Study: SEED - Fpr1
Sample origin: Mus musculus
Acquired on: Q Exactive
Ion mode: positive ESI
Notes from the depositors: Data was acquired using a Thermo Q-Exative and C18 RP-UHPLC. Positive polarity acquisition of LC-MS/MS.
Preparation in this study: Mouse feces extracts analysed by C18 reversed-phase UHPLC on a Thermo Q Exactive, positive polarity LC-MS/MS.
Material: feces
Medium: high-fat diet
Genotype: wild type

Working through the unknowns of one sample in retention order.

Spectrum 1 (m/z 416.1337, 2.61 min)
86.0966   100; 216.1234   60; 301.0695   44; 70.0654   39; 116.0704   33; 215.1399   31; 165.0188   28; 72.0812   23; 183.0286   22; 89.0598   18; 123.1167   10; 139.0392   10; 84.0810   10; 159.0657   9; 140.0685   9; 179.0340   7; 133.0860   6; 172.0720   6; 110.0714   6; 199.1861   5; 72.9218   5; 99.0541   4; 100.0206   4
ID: C21H22NO8+; most likely C21H21NO8 as [M+H]+. No structure assigned. A better scan would help confirm this.
Peak assignments: 301.0695 = C16H13O6+; 183.0286 = C8H7O5+; 179.0340 = C9H7O4+; 165.0188 = C8H5O4+; 159.0657 = C7H11O4+; 139.0392 = C7H7O3+; 133.0860 = C6H13O3+; 123.1167 = C9H15+; 116.0704 = C5H10NO2+; 89.0598 = C4H9O2+; 86.0966 = C5H12N+; 84.0810 = C5H10N+; 72.0812 = C4H10N+; 70.0654 = C4H8N+

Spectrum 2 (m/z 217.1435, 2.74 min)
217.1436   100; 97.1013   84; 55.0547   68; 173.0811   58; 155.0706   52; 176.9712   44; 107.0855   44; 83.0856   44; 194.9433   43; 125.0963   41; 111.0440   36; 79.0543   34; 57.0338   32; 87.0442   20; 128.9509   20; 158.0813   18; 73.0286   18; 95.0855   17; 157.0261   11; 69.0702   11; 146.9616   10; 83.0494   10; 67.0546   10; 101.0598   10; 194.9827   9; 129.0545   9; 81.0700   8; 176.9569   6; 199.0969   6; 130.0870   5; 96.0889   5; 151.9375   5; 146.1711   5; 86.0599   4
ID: A weak lead: MG 8:1, C11H20O4, [M+H]+.
Peak assignments: 217.1436 = precursor; 173.0811 = C8H13O4+ (C3H8 lost); 155.0706 = C8H11O3+ (C3H10O lost); 129.0545 = C6H9O3+ (C5H12O lost); 125.0963 = C8H13O+ (C3H8O3 lost); 111.0440 = C6H7O2+; 107.0855 = C8H11+; 101.0598 = C5H9O2+; 97.1013 = C7H13+; 95.0855 = C7H11+; 87.0442 = C4H7O2+; 83.0856 = C6H11+; 83.0494 = C5H7O+; 81.0700 = C6H9+; 79.0543 = C6H7+; 73.0286 = C3H5O2+; 69.0702 = C5H9+; 67.0546 = C5H7+; 57.0338 = C3H5O+; 55.0547 = C4H7+

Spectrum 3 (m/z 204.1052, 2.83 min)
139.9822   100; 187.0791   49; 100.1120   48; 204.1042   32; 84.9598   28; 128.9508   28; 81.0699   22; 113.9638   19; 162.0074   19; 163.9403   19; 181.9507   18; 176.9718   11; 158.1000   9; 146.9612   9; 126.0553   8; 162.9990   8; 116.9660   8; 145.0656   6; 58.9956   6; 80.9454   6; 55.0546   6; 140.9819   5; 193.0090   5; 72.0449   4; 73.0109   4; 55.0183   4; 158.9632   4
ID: C9H18NO2S+; most likely C9H17NO2S as [M+H]+. No structure assigned. Much of the strong signal is not assigned to this ion.
